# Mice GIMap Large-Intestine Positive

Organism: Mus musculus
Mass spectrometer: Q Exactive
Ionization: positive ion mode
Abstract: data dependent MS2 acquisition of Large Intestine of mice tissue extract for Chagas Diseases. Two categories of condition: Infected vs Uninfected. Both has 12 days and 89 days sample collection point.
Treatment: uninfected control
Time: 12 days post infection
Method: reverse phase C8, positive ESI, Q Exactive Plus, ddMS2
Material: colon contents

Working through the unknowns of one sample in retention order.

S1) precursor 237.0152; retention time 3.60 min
vs (>60%): m/z 177.012 [C8H5N2OS+ (loss of C2H4S)],237.016 [precursor]
s (25-60%): m/z 61.011 [C2H5S+]
m (5-25%): m/z 81.070,86.006 [C3H4NS+],152.017 [C7H6NOS+ (loss of C3H3NS)]
w (<5%): m/z 95.086,191.028 [C9H7N2OS+ (loss of CH2S)],193.973,219.211
Result: Tentatively 2-(4,5-dihydro-1,3-thiazol-2-yl)-1,3-benzothiazol-6-ol, Oc1ccc2nc(C3=NCCS3)sc2c1 (C10H8N2OS2, [M+H]+). Class: Benzothiazoles.
Structure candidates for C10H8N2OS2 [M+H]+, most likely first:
  2-(4,5-dihydro-1,3-thiazol-2-yl)-1,3-benzothiazol-6-ol, Oc1ccc2nc(C3=NCCS3)sc2c1, p=52%
  2-(4,5-dihydro-1,3-thiazol-2-yl)-1,2-benzothiazol-3-one, O=c1c2ccccc2sn1C1=NCCS1, p=4%
  2-(4,5-dihydro-1,3-thiazol-2-yl)-1,3-benzothiazol-4-ol, Oc1cccc2sc(C3=NCCS3)nc12, p=4%
  other, p=40%

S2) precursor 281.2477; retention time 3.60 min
vs (>60%): m/z 69.070 [C5H9+],235.000
s (25-60%): m/z 55.055 [C4H7+],58.995,67.054 [C5H7+],81.070 [C6H9+],83.086 [C6H11+],95.086 [C7H11+],97.101 [C7H13+],245.227 [C18H29+ (loss of 2 H2O)]
Result: Ion formula C18H33O2+; adduct and structure open.

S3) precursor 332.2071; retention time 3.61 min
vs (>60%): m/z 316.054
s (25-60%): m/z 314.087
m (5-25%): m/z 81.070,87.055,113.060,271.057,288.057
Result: Tentative composition C16H30NO6+. A better scan would help confirm this.

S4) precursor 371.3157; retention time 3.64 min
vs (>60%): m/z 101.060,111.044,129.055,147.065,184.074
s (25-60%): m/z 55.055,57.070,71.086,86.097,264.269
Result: Low-mass fragments fit 147.065 C6H11O4+, 129.055 C6H9O3+, 111.044 C6H7O2+, 101.060 C5H9O2+, 86.097 C5H12N+, 71.086 C5H11+, 57.070 C4H9+, 55.055 C4H7+.

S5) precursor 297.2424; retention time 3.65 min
vs (>60%): m/z 67.054 [C5H7+],81.070 [C6H9+],95.086 [C7H11+],279.232 [C18H31O2+ (loss of H2O)]
s (25-60%): m/z 55.055 [C4H7+],69.070 [C5H9+],71.086 [C5H11+],93.070 [C7H9+],109.101 [C8H13+],261.222 [C18H29O+ (loss of 2 H2O)]
Result: A weak lead: FA 18:1;O2, C18H34O4, [M+H-H2O]+.

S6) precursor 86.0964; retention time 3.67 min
vs (>60%): m/z 86.096 [precursor]
m (5-25%): m/z 58.065 [C3H8N+ (loss of C2H4)],69.070 [C5H9+ (loss of NH3)]
w (<5%): m/z 53.003,56.050 [C3H6N+ (loss of C2H6)],57.058,68.050,69.034,71.061,71.073
Result: C5H12N+; most likely C5H11N as [M+H]+. No structure assigned.

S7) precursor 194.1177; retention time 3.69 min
vs (>60%): m/z 135.044 [C8H7O2+ (loss of C3H9N)],152.107 [C9H14NO+ (loss of C2H2O)],194.118 [precursor]
s (25-60%): m/z 180.102 [C10H14NO2+ (loss of CH2)]
m (5-25%): m/z 58.065 [C3H8N+],92.050 [C6H6N+],107.049 [C7H7O+ (loss of C4H9NO)],112.087,120.081 [C8H10N+ (loss of C3H6O2)],153.113
Result: Tentative composition C11H16NO2+.

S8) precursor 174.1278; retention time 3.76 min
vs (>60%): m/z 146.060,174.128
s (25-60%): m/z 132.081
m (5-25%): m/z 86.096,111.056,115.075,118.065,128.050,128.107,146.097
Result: Ion formula C12H16N+; adduct and structure open.

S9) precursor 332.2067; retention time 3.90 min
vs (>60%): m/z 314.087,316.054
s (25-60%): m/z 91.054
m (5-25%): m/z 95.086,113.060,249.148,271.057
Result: Low-mass fragments fit 113.060 C6H9O2+, 95.086 C7H11+, 91.054 C7H7+. Often a marker: 91.054 (benzyl or tropylium); isomers are possible.

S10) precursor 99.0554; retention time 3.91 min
vs (>60%): m/z 99.055 [precursor]
s (25-60%): m/z 56.050 [C3H6N+ (loss of HNCO)],82.065
m (5-25%): m/z 57.045 [C2H5N2+ (loss of C2H2O)],58.029 [C2H4NO+ (loss of C2H3N)],58.065,72.045 [C3H6NO+ (loss of HCN)],81.045 [C4H5N2+ (loss of H2O)]
w (<5%): m/z 71.061 [C3H7N2+ (loss of CO)],82.029 [C4H4NO+ (loss of NH3)]
Result: Ion formula C4H7N2O+; adduct and structure open.

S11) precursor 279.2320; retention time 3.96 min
vs (>60%): m/z 67.054 [C5H7+],81.070 [C6H9+],95.086 [C7H11+],149.023
s (25-60%): m/z 109.101 [C8H13+],219.057,279.232 [precursor]
m (5-25%): m/z 69.070 [C5H9+],93.070 [C7H9+],123.117 [C9H15+]
Result: A weak lead: FA 18:2;O, C18H32O3, [M+H-H2O]+.

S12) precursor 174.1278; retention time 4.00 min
vs (>60%): m/z 174.128 [precursor]
s (25-60%): m/z 132.081 [C9H10N+ (loss of C3H6)],146.060
m (5-25%): m/z 86.097 [C5H12N+ (loss of C7H4)],111.055,115.076,118.065 [C8H8N+ (loss of C4H8)],133.063,146.096 [C10H12N+ (loss of C2H4)],147.066
Result: Ion formula C12H16N+; adduct and structure open.
Structure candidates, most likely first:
  2,2,4-Trimethyl-1,2-dihydroquinoline, CC1=CC(C)(C)Nc2ccccc21 as [M+H]+, p=15%
  2-(1,2,3,4-tetrahydroquinolin-2-yl)propan-2-ol, CC(C)(O)C1CCc2ccccc2N1 as [M+H-H2O]+, p=4%
  other, p=81%

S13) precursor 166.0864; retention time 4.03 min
vs (>60%): m/z 120.081 [C8H10N+ phenylalanine immonium]
m (5-25%): m/z 103.054 [C8H7+ (loss of CH5NO2)],124.087
w (<5%): m/z 83.060,166.086 [precursor]
Result: [M+H]+ of C9H11NO2, probably Phenylalanine, NC(Cc1ccccc1)C(=O)O. Class: Carboxylic acids and derivatives.
Structure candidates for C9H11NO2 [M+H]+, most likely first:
  Phenylalanine, NC(Cc1ccccc1)C(=O)O, p=90%
  other, p=10%

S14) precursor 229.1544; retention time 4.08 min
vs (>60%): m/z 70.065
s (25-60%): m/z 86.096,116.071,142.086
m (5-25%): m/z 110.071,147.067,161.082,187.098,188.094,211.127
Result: Low-mass fragments fit 142.086 C7H12NO2+, 116.071 C5H10NO2+, 86.096 C5H12N+, 70.065 C4H8N+. Often a marker: 86.096 (leucine or isoleucine immonium), 70.065 (proline immonium); isomers are possible. Tentative formulas, best first: C11H21N2O3+ 0.14. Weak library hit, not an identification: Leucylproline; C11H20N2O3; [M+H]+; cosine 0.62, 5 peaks.

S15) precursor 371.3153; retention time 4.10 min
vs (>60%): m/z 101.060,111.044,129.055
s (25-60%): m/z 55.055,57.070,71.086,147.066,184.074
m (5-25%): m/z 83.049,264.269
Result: Low-mass fragments fit 147.066 C6H11O4+, 129.055 C6H9O3+, 111.044 C6H7O2+, 101.060 C5H9O2+, 83.049 C5H7O+, 71.086 C5H11+, 57.070 C4H9+, 55.055 C4H7+.
